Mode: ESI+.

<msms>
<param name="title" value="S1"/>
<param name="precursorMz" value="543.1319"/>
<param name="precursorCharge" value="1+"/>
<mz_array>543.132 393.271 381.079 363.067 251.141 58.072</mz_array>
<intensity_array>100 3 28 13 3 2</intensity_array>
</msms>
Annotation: C21H28NaO15+; most likely C21H28O15 as [M+Na]+. No structure assigned. Retention 0.3 min.
Annotated peaks: 543.132: precursor; 381.079: C15H18NaO10+ loss of C6H10O5; 251.141: C16H20NaO+

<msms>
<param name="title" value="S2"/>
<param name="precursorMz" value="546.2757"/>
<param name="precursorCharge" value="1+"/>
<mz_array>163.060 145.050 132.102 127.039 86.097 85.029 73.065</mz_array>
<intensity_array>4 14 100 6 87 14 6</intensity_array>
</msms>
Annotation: Formula candidates: C22H44NO14+ 0.80. Under C22H44NO14+: main product ions: 163.060 C6H11O5+, 145.050 C6H9O4+, 127.039 C6H7O3+, 85.029 C4H5O2+, 73.065 C4H9O+. Retention 0.4 min.

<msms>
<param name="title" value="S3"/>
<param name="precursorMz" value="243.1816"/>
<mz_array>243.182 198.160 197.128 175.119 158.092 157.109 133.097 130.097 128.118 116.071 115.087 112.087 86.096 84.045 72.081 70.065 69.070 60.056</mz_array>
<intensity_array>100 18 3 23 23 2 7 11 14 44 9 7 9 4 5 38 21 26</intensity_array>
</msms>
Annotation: [M+H]+ of C11H22N4O2; best candidate, uncertain: CC(C)=CCN=C(N)NCCCC(N)C(=O)O. Class: Carboxylic acids and derivatives. Retention 0.5 min.
Annotated peaks: 243.182: precursor; 198.160: C10H20N3O+ loss of CH3NO; 197.128: C10H17N2O2+ loss of CH6N2; 175.119: C6H15N4O2+ loss of C5H8; 158.092: C6H12N3O2+ loss of C5H11N; 157.109: C6H13N4O+ loss of C5H10O; 133.097: C5H13N2O2+ loss of C6H10N2; 130.097: C5H12N3O+ loss of C6H11NO; 128.118: C6H14N3+ loss of C5H9NO2; 116.071: C5H10NO2+ loss of C6H13N3; 115.087: C5H11N2O+ loss of C6H12N2O; 112.087: C5H10N3+ loss of C6H13NO2; 86.096: C5H12N+ loss of C6H11N3O2; 84.045: C4H6NO+ loss of C7H17N3O; 72.081: C4H10N+ loss of C7H13N3O2; 70.065: C4H8N+ loss of C7H15N3O2; 69.070: C5H9+ loss of C6H14N4O2
Ranked candidates for C11H22N4O2 [M+H]+: CC(C)=CCN=C(N)NCCCC(N)C(=O)O: 0.67; other: 0.33

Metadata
Source given for the study: environmental samples
Instrument: Q Exactive
Preparation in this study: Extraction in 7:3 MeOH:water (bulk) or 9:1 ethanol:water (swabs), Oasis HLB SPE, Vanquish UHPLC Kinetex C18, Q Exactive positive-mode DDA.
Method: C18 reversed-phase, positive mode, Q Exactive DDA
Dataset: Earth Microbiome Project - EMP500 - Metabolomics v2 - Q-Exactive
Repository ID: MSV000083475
